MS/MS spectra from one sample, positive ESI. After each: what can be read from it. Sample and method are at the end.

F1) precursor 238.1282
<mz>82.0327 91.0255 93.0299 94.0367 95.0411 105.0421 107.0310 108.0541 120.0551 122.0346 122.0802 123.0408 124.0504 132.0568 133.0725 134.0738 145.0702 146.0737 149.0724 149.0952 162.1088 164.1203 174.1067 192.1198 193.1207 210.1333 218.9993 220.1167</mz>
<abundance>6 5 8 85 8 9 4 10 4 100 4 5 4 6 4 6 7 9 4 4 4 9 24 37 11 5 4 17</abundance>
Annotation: Precursor loses H2O to 220.1167. Fragments with one fitting formula: 122.0346 C5H4N3O+. No confident formula. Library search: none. Retention 209 s.

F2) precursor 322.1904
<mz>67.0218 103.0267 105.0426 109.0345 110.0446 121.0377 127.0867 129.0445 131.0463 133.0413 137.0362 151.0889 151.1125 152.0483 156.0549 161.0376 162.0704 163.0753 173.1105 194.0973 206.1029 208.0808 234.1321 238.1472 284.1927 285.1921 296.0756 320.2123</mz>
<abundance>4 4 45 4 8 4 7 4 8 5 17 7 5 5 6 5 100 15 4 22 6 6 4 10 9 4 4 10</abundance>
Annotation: Fragments with one fitting formula: 156.0549 C9H6N3+, 127.0867 C6H11N2O+. No confident formula. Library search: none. Retention 210 s.

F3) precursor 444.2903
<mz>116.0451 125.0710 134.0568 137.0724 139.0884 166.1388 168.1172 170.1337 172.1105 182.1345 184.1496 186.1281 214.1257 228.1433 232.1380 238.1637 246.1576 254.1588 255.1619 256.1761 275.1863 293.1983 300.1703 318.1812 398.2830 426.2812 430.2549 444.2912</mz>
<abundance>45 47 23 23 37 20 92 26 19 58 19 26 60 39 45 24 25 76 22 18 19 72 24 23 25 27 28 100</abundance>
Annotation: Precursor loses CH2O2 to 398.2830. Fragments with one fitting formula: 125.0710 C6H9N2O+. No confident formula. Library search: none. Retention 210 s.

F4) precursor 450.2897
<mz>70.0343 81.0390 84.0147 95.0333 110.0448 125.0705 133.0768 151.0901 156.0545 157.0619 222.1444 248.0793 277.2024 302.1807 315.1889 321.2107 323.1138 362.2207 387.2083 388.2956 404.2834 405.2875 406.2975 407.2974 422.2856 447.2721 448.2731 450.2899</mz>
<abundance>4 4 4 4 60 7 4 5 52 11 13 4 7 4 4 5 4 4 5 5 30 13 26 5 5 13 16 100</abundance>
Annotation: Precursor loses CO2 to 406.2975, CH2O2 to 404.2834. No confident formula. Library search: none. Retention 215 s.

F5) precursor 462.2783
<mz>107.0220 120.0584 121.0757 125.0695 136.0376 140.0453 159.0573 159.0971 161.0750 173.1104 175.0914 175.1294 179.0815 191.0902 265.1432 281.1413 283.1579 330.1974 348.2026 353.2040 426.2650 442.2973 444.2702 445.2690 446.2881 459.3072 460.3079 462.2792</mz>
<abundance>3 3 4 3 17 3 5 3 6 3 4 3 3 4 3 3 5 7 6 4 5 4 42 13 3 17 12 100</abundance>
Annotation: Fragments with one fitting formula: 140.0453 C5H6N3O2+, 121.0757 C7H9N2+. No confident formula. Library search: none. Retention 215 s.

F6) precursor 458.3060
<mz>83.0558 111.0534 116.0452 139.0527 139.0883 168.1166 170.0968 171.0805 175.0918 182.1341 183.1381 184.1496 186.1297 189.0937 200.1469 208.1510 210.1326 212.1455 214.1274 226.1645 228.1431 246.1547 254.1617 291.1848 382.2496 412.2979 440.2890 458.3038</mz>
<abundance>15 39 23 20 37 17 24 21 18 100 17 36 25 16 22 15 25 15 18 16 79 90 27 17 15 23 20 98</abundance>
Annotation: Precursor loses CH2O2 to 412.2979. Fragments with one fitting formula: 170.0968 C12H12N+. No confident formula. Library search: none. Retention 234 s.

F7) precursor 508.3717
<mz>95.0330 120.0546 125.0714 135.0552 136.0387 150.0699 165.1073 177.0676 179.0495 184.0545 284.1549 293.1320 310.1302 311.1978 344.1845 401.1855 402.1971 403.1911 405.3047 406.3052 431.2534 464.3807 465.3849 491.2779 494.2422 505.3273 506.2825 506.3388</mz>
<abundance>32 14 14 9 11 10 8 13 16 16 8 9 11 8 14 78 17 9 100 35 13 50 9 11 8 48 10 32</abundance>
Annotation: Precursor loses CO2 to 464.3807. Fragments with one fitting formula: 125.0714 C6H9N2O+. No confident formula. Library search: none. Retention 239 s.

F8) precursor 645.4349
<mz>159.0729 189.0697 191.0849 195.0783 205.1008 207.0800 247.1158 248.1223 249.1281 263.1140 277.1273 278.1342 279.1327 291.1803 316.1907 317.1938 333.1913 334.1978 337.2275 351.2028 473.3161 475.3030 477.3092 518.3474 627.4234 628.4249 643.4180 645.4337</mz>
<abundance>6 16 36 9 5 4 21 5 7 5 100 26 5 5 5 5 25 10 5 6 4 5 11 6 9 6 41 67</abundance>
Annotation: Ion formula probably C36H62NaO8+. (p = 0.51). Retention 330 s.
Fragment ions: 645.4337: C36H62NaO8+ precursor | 627.4234: C36H60NaO7+ (loss of H2O) | 351.2028: C16H31O8+ | 333.1913: C16H29O7+ | 317.1938: C14H30NaO6+ | 291.1803: C14H27O6+ | 249.1281: C18H17O+ | 247.1158: C9H20NaO6+ | 207.0800: C15H11O+ | 205.1008: C16H13+ | 195.0783: C12H12NaO+ | 191.0849: C15H11+ | 189.0697: C15H9+

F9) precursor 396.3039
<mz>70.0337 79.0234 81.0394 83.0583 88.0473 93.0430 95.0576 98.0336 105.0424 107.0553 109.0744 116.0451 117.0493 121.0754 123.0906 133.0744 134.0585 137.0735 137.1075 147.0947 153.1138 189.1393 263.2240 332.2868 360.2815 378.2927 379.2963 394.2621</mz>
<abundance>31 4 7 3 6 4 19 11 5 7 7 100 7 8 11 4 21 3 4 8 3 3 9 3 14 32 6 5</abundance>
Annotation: Precursor loses H2O to 378.2927, 2 H2O to 360.2815. Fragments with one fitting formula: 121.0754 C7H9N2+. No confident formula. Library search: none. Retention 331 s.

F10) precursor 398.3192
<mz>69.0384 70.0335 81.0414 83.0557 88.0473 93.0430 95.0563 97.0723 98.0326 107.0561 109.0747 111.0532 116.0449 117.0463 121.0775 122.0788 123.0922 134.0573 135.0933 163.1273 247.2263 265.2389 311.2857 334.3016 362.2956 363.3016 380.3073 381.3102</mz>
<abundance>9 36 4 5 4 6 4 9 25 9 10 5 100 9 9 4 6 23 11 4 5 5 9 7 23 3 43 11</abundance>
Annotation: Precursor loses H2O to 380.3073, 2 H2O to 362.2956. Fragments with one fitting formula: 123.0922 C7H11N2+. No confident formula. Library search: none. Retention 349 s.

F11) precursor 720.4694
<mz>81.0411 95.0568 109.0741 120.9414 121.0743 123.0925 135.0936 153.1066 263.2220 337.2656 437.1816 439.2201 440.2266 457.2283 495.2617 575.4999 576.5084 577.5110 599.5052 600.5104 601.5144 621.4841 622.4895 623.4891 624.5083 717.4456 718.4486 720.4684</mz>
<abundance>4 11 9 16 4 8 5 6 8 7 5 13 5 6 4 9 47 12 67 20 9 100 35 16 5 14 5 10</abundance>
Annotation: Ion formula probably C39H69NaO8P+. What was isolated is the M+1 isotope of that ion. Retention 417 s.

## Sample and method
Species named by the depositors: Several mushrooms species
MS platform: impact HD
Setting: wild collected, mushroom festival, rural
Material: mushroom fruiting body tissue
Extract: methanol
Dataset: Mount Pisgah Mushrooms 2019 Samples
Tags: Mushrooms, Mount Pisgah
MassIVE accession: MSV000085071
